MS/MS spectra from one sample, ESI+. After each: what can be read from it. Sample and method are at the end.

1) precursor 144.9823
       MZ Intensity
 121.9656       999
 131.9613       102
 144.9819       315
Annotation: Reads as inorganic or metal-containing ion. Confidence 0.80. Observed at 10.3 min.

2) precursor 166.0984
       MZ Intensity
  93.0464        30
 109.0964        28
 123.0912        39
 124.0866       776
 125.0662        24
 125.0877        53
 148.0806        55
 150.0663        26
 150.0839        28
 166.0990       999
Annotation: Mass differences fit C2H2O to 124.0866. Fragments with one fitting formula: 123.0912 C7H11N2+. Observed at 10.0 min.

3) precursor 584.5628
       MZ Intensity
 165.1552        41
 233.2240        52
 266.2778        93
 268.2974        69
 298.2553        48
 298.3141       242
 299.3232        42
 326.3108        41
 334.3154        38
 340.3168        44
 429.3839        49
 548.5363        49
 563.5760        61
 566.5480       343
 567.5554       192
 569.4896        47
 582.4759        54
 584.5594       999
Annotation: Tentative composition C36H74NO4+. Observed at 9.9 min.

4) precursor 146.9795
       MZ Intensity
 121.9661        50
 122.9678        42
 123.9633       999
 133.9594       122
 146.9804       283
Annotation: Reads as inorganic or metal-containing ion. Confidence 0.80. Observed at 10.2 min.

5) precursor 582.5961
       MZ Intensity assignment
 195.1478        81 C11H19N2O+
 245.0573       130
 281.2971       202
 282.2778       999 C18H36NO+
 299.3056       625 C18H39N2O+
 300.3092        94
 310.3182       169
 319.2181       114
 456.4200       277
 457.4268       137
 513.3568        75
 515.3129        72
 537.4653        91
 537.5342       885 C34H69N2O2+ (loss of C2H7N)
 538.5403       436
 539.5238        81
 563.3766       101
 580.5541        72
Annotation: Likely N-[2-(hexadecanoylamino)ethyl]octadecanamide, CCCCCCCCCCCCCCCCCC(=O)NCCNC(=O)CCCCCCCCCCCCCCC or a close isomer (C36H72N2O2, [M+NH4]+). Confidence 0.70. Observed at 10.5 min.
Ranked candidates for C36H72N2O2 [M+NH4]+: 0.70 N-[2-(hexadecanoylamino)ethyl]octadecanamide, CCCCCCCCCCCCCCCCCC(=O)NCCNC(=O)CCCCCCCCCCCCCCC | 0.30 not listed

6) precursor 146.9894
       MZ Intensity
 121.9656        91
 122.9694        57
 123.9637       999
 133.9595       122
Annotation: Reads as inorganic or metal-containing ion. Confidence 0.80. Observed at 10.4 min.

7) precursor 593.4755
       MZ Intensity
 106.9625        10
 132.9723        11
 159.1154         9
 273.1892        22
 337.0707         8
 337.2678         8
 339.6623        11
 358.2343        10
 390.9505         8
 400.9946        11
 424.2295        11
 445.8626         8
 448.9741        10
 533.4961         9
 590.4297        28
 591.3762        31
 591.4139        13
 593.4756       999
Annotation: Tentative composition C36H65O6+. This scan alone may not settle the call. Observed at 10.3 min.

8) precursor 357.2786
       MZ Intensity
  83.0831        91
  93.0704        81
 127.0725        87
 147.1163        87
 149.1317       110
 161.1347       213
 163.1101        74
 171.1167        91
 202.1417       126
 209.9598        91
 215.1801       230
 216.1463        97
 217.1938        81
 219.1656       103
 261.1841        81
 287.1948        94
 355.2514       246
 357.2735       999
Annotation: Fragments with one fitting formula: 171.1167 C13H15+, 149.1317 C11H17+, 147.1163 C11H15+, 93.0704 C7H9+. Observed at 10.3 min.

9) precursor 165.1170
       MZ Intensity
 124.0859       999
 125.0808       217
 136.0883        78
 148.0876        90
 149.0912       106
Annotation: No annotation. Observed at 10.5 min.

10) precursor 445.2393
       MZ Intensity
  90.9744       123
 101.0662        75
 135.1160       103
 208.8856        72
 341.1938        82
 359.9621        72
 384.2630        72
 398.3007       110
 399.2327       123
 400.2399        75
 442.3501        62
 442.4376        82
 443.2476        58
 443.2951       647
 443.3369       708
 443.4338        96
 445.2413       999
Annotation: Mass differences fit CH2O2 to 399.2327. Fragments with one fitting formula: 135.1160 C10H15+. Observed at 10.2 min.

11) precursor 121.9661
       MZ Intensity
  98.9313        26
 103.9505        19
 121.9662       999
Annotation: Reads as inorganic or metal-containing ion. Confidence 0.80. Observed at 10.4 min.

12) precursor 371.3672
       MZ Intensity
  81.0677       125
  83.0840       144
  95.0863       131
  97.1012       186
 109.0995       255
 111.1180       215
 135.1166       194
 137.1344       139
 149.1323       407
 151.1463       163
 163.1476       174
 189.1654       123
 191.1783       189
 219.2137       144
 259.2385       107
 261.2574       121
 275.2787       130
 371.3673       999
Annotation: The ion is C27H47+. This scan alone may not settle the call. Observed at 9.9 min.

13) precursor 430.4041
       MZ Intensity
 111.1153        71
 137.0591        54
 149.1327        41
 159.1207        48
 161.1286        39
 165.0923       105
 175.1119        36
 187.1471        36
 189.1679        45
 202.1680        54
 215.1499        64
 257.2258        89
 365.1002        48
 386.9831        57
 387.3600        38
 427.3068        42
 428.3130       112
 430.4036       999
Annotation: Tentative composition C29H52NO+. This scan alone may not settle the call. Observed at 10.0 min.

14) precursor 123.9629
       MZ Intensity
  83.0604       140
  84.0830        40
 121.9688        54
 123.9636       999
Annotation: Reads as inorganic or metal-containing ion. This scan alone may not settle the call. Confidence 0.74. Observed at 10.3 min.

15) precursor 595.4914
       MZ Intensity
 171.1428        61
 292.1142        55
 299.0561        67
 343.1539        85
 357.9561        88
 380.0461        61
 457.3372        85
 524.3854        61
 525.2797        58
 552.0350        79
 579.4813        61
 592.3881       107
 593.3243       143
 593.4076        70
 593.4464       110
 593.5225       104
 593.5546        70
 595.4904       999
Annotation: Tentative composition C36H67O6+. This scan alone may not settle the call. Observed at 10.2 min.

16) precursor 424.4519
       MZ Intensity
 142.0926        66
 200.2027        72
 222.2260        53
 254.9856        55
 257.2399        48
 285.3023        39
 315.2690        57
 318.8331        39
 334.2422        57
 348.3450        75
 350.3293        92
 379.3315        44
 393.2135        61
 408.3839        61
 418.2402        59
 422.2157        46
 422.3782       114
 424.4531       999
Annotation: Tentative composition C28H58NO+. This scan alone may not settle the call. Observed at 10.0 min.

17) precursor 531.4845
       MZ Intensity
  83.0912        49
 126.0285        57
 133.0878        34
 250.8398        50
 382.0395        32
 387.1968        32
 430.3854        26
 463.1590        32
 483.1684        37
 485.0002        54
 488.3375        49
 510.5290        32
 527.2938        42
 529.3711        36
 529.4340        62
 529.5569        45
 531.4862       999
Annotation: Tentative composition C32H64N2NaO2+. Another ion of the same compound would help confirm this. Observed at 9.7 min.

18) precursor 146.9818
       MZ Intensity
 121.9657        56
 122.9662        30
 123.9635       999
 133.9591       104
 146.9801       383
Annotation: Reads as inorganic or metal-containing ion. Confidence 0.80. Observed at 10.3 min.

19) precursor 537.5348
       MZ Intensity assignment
 281.2973       104
 282.2793       999 C18H36NO+
 283.2840       250
 299.3056       223 C18H39N2O+
 300.3070        41
 535.3218        36
 537.5347       868 C34H69N2O2+ (precursor)
Annotation: Tentatively N-[2-(hexadecanoylamino)ethyl]hexadecanamide, CCCCCCCCCCCCCCCC(=O)NCCNC(=O)CCCCCCCCCCCCCCC or a related isomer (C34H68N2O2, [M+H]+). Class: Fatty Acyls. Confidence 0.66. Observed at 10.5 min.
Ranked candidates for C34H68N2O2 [M+H]+: 0.66 N-[2-(hexadecanoylamino)ethyl]hexadecanamide, CCCCCCCCCCCCCCCC(=O)NCCNC(=O)CCCCCCCCCCCCCCC | 0.34 not listed

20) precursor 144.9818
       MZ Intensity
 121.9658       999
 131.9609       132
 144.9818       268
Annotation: Reads as inorganic or metal-containing ion. Confidence 0.80. Observed at 9.8 min.

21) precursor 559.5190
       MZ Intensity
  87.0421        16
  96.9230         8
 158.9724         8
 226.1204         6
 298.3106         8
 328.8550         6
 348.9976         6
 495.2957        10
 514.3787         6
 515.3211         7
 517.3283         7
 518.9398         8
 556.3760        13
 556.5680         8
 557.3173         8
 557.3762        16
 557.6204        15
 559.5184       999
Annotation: Tentative composition C34H68N2NaO2+. Another ion of the same compound would help confirm this. Observed at 10.5 min.

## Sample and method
Organism: Homo sapiens
Instrument: maXis impact HD
Preparation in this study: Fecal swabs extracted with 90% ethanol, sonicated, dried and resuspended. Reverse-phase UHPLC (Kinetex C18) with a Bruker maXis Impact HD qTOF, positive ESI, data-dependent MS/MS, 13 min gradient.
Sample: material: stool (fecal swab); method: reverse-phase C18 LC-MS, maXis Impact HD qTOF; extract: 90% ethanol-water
Study: American Gut Phase 1 - Metabolomics
Accession: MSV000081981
